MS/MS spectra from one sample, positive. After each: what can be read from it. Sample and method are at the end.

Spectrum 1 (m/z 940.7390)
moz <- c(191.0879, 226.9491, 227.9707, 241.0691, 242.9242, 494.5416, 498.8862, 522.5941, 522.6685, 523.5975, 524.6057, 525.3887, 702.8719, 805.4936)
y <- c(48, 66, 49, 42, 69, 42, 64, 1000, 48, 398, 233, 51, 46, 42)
Tentative composition C61H98NO6+. RT 643 s.
Peak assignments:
- 241.0691 = C11H13O6+
- 522.5941 = C36H76N+
- 525.3887 = C34H53O4+

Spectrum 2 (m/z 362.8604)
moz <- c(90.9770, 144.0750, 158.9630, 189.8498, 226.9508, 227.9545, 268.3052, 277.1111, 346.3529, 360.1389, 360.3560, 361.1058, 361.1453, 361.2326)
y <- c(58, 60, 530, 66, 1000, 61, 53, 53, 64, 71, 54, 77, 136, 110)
Reads as inorganic or metal-containing ion. RT 683 s.

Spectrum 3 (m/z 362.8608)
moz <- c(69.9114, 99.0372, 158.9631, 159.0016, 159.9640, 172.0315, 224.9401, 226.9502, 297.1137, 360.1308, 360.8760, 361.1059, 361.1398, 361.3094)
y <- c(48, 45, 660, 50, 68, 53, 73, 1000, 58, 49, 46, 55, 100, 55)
Reads as inorganic or metal-containing ion. RT 717 s.

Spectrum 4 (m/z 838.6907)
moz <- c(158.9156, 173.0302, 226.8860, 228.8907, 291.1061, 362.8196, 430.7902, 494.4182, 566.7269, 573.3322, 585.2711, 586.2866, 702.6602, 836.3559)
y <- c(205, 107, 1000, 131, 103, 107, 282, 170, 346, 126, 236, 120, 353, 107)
Tentative composition C53H92NO6+. Much of the strong signal is not assigned to this ion. RT 732 s.

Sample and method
Species: Cyanobacteria
MS platform: maXis
Preparation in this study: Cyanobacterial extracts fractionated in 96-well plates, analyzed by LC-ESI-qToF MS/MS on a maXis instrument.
Sample: method: LC-ESI-qToF MS/MS, maXis
Dataset: Cyanobacteria
Repository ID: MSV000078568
